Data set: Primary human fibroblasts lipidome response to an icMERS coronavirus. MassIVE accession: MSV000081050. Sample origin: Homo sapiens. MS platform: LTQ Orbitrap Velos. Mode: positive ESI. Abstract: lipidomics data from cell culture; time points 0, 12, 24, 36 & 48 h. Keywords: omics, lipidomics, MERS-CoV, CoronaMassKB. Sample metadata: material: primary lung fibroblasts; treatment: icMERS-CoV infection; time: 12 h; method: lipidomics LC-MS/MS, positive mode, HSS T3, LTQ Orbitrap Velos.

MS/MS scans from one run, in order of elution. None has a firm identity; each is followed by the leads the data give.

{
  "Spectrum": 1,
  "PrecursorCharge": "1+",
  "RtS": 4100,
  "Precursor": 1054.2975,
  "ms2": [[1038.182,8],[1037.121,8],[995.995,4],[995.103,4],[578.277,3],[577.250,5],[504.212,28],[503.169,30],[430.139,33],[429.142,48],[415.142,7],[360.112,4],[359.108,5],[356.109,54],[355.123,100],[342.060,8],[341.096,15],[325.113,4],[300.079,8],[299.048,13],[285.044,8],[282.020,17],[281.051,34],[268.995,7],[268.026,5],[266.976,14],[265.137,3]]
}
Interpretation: Likely siloxane background ion. This scan alone may not settle the call.

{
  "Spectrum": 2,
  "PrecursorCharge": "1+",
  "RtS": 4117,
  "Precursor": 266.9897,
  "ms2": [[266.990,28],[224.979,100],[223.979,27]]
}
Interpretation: Likely inorganic or metal-containing ion.

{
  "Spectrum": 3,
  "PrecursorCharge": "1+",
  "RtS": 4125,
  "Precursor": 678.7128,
  "ms2": [[678.713,100,"precursor"],[660.703,13,"C45H90NO+ (loss of H2O)"],[594.655,1,"C40H84NO+ (loss of C5H8O)"],[370.369,1],[366.374,18,"C24H48NO+"],[356.389,3,"C23H50NO+"],[352.394,16,"C24H50N+"],[338.379,1,"C23H48N+"],[184.073,1],[109.101,1,"C8H13+"],[95.085,1,"C7H11+"]]
}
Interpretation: Tentative composition C45H92NO2+. This scan alone may not settle the call.

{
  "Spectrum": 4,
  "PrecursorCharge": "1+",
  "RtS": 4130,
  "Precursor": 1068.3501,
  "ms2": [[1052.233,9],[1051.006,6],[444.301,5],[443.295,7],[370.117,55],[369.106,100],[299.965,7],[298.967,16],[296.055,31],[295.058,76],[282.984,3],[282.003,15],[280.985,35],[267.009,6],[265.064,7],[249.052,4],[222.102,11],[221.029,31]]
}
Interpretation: Likely siloxane background ion. This scan alone may not settle the call.

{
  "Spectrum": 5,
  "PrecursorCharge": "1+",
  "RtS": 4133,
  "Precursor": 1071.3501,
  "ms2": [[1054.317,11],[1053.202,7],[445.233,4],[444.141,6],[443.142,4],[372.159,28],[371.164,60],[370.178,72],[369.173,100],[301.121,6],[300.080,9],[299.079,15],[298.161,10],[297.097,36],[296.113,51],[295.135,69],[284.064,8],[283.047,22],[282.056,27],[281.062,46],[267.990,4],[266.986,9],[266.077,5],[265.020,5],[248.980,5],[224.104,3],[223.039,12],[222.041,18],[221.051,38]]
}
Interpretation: Likely siloxane background ion. This scan alone may not settle the call.

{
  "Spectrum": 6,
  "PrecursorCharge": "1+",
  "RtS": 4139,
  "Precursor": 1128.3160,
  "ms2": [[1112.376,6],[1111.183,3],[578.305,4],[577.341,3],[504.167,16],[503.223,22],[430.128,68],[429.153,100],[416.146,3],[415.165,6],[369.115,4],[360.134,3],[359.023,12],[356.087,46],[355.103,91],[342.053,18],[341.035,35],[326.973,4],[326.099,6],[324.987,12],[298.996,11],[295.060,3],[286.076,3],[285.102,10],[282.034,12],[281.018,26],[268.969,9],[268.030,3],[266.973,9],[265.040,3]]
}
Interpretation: Likely siloxane background ion. This scan alone may not settle the call.

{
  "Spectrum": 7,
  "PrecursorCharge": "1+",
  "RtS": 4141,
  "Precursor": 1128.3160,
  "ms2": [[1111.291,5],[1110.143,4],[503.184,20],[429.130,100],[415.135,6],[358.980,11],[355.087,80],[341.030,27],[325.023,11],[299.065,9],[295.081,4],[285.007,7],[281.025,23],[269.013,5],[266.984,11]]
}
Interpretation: Likely siloxane background ion. This scan alone may not settle the call.

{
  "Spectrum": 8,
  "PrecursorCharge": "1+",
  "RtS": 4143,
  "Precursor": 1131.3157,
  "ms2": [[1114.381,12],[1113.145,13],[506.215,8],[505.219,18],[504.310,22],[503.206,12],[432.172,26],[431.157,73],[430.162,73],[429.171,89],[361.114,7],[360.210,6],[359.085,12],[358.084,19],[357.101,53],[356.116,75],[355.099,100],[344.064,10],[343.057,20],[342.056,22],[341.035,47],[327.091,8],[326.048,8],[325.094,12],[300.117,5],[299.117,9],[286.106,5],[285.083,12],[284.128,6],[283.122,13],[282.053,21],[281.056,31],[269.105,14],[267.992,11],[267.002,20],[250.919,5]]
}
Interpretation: Likely siloxane background ion. This scan alone may not settle the call.

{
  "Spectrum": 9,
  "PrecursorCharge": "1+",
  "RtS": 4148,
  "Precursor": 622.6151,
  "ms2": [[622.611,40,"precursor"],[604.596,4],[591.628,12],[370.332,30,"C22H44NO3+"],[356.389,4],[352.321,6,"C22H42NO2+"],[324.327,12,"C21H42NO+"],[323.331,88,"C22H43O+"],[300.326,5,"C19H42NO+"],[296.331,6,"C20H42N+"],[295.300,5,"C20H39O+"],[282.316,48,"C19H40N+"],[267.269,100,"C18H35O+"],[146.082,4],[123.117,3],[118.050,3],[109.101,6,"C8H13+"],[103.039,14,"C4H7O3+"],[95.085,7,"C7H11+"]]
}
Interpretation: Tentative composition C40H80NO3+. This scan alone may not settle the call.

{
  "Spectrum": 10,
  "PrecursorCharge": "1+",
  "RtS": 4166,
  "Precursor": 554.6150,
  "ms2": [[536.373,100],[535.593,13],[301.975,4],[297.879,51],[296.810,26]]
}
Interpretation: Likely inorganic or metal-containing ion.

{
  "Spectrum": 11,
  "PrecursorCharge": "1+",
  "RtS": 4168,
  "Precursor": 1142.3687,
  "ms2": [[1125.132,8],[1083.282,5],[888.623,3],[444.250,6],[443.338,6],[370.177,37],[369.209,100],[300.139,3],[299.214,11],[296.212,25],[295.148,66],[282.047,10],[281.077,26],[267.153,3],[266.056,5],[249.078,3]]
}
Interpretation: Likely siloxane background ion. This scan alone may not settle the call.

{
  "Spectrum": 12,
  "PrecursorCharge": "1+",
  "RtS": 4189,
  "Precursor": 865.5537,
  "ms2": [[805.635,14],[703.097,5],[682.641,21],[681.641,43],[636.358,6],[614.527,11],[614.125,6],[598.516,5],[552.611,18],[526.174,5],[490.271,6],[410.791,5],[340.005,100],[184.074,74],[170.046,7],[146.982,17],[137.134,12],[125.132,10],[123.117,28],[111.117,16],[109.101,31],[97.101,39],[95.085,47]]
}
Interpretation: By mass alone: 125.132 C9H17+, 123.117 C9H15+, 111.117 C8H15+, 109.101 C8H13+, 97.101 C7H13+, 95.085 C7H11+.

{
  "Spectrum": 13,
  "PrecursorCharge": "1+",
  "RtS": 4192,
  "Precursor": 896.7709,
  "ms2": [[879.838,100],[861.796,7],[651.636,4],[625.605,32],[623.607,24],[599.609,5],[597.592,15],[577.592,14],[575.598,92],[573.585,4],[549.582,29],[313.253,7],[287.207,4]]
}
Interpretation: Tentative composition C57H102NO6+.

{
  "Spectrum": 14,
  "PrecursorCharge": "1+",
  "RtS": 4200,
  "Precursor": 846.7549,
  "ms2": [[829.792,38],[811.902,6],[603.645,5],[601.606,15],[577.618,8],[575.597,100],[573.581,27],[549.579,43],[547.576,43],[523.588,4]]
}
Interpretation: Tentative composition C53H100NO6+. This scan alone may not settle the call.

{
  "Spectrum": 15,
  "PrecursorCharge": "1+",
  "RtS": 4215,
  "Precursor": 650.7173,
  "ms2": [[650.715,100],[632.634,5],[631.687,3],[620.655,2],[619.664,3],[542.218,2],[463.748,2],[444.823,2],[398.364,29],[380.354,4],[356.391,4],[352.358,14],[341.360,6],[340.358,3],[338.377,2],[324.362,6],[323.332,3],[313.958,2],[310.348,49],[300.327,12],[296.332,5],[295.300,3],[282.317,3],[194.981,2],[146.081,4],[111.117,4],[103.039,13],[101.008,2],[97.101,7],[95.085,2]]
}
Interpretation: Likely inorganic or metal-containing ion. This scan alone may not settle the call.

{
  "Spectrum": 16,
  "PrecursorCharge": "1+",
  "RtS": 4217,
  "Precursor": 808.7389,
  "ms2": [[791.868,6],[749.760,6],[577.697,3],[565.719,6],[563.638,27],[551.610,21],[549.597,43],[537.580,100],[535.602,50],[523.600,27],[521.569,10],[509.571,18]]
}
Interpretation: Tentative composition C50H98NO6+.
